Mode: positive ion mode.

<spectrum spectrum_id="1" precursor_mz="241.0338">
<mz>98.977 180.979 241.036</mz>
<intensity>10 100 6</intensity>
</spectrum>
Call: Ranked ion formulas (unconfirmed): C11H13O2S2+ (48% of fragment height). RT = 1098 s

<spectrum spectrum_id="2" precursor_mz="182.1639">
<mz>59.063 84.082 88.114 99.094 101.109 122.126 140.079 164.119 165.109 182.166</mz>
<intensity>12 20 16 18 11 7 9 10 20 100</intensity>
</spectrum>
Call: Best ion formula, uncertain: C10H20N3+. This spectrum alone may not be enough to confirm it. RT = 1106 s

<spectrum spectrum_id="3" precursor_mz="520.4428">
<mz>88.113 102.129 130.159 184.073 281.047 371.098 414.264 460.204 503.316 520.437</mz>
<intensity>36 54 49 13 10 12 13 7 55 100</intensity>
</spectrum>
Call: Fragments with one fitting formula: 130.159 C8H20N+, 102.129 C6H16N+, 88.113 C5H14N+. RT = 774 s

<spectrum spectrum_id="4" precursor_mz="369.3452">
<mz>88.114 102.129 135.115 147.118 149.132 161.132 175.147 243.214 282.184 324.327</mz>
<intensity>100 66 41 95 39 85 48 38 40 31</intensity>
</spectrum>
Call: Neutral losses: CH3NO to 324.327. Fragments with one fitting formula: 149.132 C11H17+, 147.118 C11H15+, 102.129 C6H16N+. RT = 1042 s

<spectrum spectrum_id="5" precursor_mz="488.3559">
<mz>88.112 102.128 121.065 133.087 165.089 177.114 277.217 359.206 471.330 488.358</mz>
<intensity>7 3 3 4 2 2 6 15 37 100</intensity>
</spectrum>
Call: Fragments with one fitting formula: 133.087 C6H13O3+, 102.128 C6H16N+, 88.112 C5H14N+. RT = 916 s

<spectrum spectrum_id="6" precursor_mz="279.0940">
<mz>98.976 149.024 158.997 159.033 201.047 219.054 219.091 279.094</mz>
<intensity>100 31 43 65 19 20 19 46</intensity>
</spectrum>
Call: Reads as metal adduct ion. RT = 743 s

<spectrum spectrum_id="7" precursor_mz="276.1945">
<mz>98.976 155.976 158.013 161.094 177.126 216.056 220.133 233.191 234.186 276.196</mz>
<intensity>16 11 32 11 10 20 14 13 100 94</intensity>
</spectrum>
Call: Neutral losses: C2H2O to 234.186, HNCO to 233.191, C4H8 to 220.133. RT = 995 s

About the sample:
Organism or sample type: Rattus norvegicus
Material: plasma
Method: RP LC-QTOF
Title: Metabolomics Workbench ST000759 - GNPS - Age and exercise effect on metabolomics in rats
